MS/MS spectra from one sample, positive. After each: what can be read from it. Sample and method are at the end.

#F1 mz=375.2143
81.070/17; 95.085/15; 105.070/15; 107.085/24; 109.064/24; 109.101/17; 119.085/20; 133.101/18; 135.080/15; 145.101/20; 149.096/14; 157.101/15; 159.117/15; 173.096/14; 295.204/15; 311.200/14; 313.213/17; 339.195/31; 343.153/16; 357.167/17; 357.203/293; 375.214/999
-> Tentative composition C20H32NaO5+. Estimated probability 0.75. tR 8.2 min.
Peaks:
  m/z 81.070 C6H9+
  m/z 95.085 C7H11+
  m/z 105.070 C8H9+
  m/z 107.085 C8H11+
  m/z 109.064 C7H9O+
  m/z 109.101 C8H13+
  m/z 119.085 C9H11+
  m/z 135.080 C9H11O+
  m/z 149.096 C10H13O+
  m/z 157.101 C12H13+
  m/z 159.117 C12H15+
  m/z 173.096 C12H13O+
  m/z 295.204 C19H28NaO+ (CH4O4 lost)
  m/z 313.213 C19H30NaO2+ (CH2O3 lost)
  m/z 357.203 C20H30NaO4+ (H2O lost)
  m/z 375.214 C20H32NaO5+ (precursor)

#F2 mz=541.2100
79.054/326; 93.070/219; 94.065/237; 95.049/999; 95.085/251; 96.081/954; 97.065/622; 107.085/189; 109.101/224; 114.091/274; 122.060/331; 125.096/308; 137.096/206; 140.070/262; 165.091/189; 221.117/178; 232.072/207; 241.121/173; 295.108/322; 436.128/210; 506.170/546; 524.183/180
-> Neutral losses: NH3 to 524.183. Ranked ion formulas (unconfirmed): C33H30N2NaO4+ (score 0.59, explains 96%). If right, neutral C33H30N2O4, [M+Na]+. Under C33H30N2NaO4+: peaks explained: 524.183 C33H27NNaO4+, 295.108 C20H16NaO+, 241.121 C16H17O2+, 232.072 C14H11NNaO+, 221.117 C13H17O3+, 165.091 C10H13O2+, 140.070 C7H10NO2+, 137.096 C9H13O+, 125.096 C8H13O+, 122.060 C7H8NO+, 114.091 C6H12NO+, 109.101 C8H13+, 107.085 C8H11+, 97.065 C6H9O+, 96.081 C6H10N+, 95.085 C7H11+, 95.049 C6H7O+, 94.065 C6H8N+, 93.070 C7H9+, 79.054 C6H7+. tR 8.3 min.

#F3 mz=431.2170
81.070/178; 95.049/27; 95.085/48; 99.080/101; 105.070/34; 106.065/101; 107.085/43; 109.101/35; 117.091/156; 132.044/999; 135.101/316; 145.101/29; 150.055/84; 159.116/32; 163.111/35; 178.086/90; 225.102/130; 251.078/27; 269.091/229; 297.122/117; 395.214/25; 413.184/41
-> Ranked ion formulas (unconfirmed): C23H31N2O6+ (score 0.76, explains 100%). If right, neutral C23H30N2O6, [M+H]+. Under C23H31N2O6+: assigned ions: 297.122 C17H17N2O3+, 269.091 C15H13N2O3+, 225.102 C14H13N2O+, 178.086 C10H12NO2+, 150.055 C8H8NO2+, 135.101 C6H15O3+, 132.044 C8H6NO+, 117.091 C6H13O2+, 107.085 C8H11+, 106.065 C7H8N+, 99.080 C6H11O+, 95.085 C7H11+, 81.070 C6H9+. tR 8.3 min.
